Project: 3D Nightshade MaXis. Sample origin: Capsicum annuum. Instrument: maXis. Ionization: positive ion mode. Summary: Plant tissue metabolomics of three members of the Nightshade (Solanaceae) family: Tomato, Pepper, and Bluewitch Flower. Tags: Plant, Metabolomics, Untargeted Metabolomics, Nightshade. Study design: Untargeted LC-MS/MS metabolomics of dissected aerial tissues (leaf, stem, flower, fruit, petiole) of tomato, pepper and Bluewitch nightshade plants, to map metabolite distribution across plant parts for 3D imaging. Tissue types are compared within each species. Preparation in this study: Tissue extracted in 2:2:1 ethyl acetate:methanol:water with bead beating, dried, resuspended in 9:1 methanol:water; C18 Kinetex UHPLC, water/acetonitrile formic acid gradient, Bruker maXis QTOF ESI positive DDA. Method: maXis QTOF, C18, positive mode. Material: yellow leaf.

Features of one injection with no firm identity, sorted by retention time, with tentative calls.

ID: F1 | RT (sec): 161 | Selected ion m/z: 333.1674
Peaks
132.045 682 [C8H6NO+]
162.056 434 [C9H8NO2+]
164.073 437
230.087 588
245.091 1787
246.097 456
259.119 5356 [C13H15N4O2+ (C2H6N2O lost)]
260.123 686
284.114 3059 [C14H14N5O2+ (CH7NO lost)]
285.118 1078
291.145 10000 [C14H19N4O3+ (CH2N2 lost)]
292.148 905
302.123 2112 [C14H16N5O3+ (CH5N lost)]
303.131 746
333.167 1881 [C15H21N6O3+ precursor]
Interpretation: C15H21N6O3+; most likely C15H20N6O3 as [M+H]+. No structure assigned. (p = 0.71)

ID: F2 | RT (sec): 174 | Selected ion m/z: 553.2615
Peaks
163.038 431
203.056 536 [C8H11O6+]
204.064 637
250.071 438
268.078 498
287.056 806
288.058 393
373.199 3496 [C20H30NaO5+]
374.199 925
375.213 6943 [C20H32NaO5+]
376.220 948
377.229 914 [C20H34NaO5+]
550.262 584
551.255 869
553.261 10000
Interpretation: Tentative composition C26H42NaO11+. (p = 0.72)

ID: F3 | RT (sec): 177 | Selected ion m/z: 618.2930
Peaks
121.102 2500 [C9H13+]
127.041 1666
131.085 2468 [C10H11+]
133.101 2532 [C10H13+]
135.117 2500 [C10H15+]
145.051 5405 [C6H9O4+]
145.101 2671 [C11H13+]
147.114 2190
149.133 1635 [C11H17+]
157.100 2703
158.028 2147 [C6H8NO2S+]
159.117 6655 [C12H15+]
163.059 3301 [C10H11S+]
171.119 2671 [C13H15+]
172.042 2747 [C7H10NO2S+]
173.135 2147
183.115 2585
187.148 2595 [C14H19+]
189.164 1635 [C14H21+]
197.133 1987 [C15H17+]
205.122 2788 [C13H17O2+]
211.147 1635
218.048 1677 [C8H12NO4S+]
225.164 5352 [C17H21+]
253.195 1720 [C19H25+]
271.204 3323 [C19H27O+]
299.199 7607 [C20H27O2+]
300.204 2734
309.953 2649 [C7H4NO11S+]
331.950 1902
420.219 4871
438.230 2147
455.985 2275
475.991 3044
540.003 10000
558.016 2595
Interpretation: Tentative composition C29H48NO11S+. (p = 0.71)

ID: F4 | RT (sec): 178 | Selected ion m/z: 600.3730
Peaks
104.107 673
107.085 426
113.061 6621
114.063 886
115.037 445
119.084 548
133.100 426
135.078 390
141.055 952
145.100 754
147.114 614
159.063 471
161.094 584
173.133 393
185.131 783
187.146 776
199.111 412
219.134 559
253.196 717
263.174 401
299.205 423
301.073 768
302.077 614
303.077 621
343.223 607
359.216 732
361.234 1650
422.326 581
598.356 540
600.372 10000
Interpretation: Fragments with one fitting formula: 173.133 C13H17+, 104.107 C5H14NO+.

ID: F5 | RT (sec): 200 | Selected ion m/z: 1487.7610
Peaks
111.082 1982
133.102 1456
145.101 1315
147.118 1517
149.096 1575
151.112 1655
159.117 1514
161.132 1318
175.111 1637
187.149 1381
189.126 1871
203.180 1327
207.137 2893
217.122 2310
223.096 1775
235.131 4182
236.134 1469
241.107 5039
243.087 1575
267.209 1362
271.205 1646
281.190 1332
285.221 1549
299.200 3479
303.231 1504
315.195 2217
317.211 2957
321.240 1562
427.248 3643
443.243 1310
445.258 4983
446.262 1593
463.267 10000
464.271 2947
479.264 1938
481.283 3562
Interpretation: Fragments with one fitting formula: 147.118 C11H15+, 145.101 C11H13+, 133.102 C10H13+, 111.082 C7H11O+.

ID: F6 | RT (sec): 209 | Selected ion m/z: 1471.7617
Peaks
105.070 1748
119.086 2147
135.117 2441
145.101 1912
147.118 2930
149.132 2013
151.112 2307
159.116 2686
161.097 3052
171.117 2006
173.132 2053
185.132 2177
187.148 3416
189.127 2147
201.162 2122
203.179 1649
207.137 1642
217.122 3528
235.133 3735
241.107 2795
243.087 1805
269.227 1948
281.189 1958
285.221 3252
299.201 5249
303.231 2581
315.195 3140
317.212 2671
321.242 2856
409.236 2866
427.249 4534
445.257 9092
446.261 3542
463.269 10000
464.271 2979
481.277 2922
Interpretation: Fragments with one fitting formula: 147.118 C11H15+, 145.101 C11H13+, 135.117 C10H15+, 119.086 C9H11+, 105.070 C8H9+.

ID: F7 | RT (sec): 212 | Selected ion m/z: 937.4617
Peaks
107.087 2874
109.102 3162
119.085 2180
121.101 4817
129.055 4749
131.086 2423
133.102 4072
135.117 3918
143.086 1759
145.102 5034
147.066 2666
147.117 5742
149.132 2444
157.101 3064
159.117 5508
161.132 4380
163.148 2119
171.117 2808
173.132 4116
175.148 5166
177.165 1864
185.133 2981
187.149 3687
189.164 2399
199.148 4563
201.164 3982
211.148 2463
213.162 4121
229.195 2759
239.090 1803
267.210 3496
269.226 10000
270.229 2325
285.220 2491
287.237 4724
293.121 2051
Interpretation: Fragments with one fitting formula: 145.102 C11H13+, 143.086 C11H11+, 135.117 C10H15+, 133.102 C10H13+, 131.086 C10H11+, 109.102 C8H13+, 107.087 C8H11+.

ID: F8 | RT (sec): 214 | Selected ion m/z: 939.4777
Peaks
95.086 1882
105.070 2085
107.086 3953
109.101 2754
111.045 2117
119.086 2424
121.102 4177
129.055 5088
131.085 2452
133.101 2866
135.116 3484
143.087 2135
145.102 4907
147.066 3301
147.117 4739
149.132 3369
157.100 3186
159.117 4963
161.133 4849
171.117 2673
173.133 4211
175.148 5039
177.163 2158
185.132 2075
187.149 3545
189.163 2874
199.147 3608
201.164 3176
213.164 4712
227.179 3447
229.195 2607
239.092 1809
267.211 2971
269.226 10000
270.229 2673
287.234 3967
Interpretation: Fragments with one fitting formula: 173.133 C13H17+, 161.133 C12H17+, 159.117 C12H15+, 147.117 C11H15+, 145.102 C11H13+, 143.087 C11H11+, 121.102 C9H13+, 119.086 C9H11+, 111.045 C6H7O2+, 107.086 C8H11+, 95.086 C7H11+.

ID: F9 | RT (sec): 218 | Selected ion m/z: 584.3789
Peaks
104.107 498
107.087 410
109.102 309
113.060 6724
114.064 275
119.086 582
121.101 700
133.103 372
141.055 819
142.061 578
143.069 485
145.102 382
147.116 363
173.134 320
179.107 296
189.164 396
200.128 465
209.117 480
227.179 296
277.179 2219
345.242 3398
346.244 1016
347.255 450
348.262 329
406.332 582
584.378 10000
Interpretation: Fragments with one fitting formula: 145.102 C11H13+, 133.103 C10H13+, 119.086 C9H11+, 107.087 C8H11+, 104.107 C5H14NO+.

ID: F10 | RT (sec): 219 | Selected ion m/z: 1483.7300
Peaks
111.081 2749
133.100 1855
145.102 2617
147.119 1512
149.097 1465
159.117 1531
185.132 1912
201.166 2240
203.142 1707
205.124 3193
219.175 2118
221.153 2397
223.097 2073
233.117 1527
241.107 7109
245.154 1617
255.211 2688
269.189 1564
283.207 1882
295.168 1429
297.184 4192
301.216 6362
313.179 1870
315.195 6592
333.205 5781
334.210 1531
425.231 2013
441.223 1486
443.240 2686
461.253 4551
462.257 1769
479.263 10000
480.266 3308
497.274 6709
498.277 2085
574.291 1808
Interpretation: Fragments with one fitting formula: 159.117 C12H15+, 145.102 C11H13+.

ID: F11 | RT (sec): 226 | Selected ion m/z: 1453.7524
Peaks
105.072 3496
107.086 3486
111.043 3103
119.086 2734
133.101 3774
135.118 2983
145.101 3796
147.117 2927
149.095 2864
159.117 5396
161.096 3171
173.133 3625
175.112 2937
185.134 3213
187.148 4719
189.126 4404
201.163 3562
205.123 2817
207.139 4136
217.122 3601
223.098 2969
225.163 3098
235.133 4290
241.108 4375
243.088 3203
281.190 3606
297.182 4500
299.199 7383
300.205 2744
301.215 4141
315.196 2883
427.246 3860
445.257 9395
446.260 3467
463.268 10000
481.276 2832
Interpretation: Fragments with one fitting formula: 159.117 C12H15+, 135.118 C10H15+, 119.086 C9H11+, 107.086 C8H11+.

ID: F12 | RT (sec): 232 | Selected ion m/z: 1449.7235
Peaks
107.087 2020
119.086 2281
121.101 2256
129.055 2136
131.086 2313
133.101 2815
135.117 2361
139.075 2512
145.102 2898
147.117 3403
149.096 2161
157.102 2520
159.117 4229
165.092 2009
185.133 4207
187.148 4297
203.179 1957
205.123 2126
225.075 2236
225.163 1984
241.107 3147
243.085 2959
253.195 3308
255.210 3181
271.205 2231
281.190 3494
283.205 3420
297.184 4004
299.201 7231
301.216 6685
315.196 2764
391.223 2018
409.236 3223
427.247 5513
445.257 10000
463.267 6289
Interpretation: Fragments with one fitting formula: 159.117 C12H15+, 157.102 C12H13+, 145.102 C11H13+, 131.086 C10H11+, 121.101 C9H13+, 119.086 C9H11+, 107.087 C8H11+.
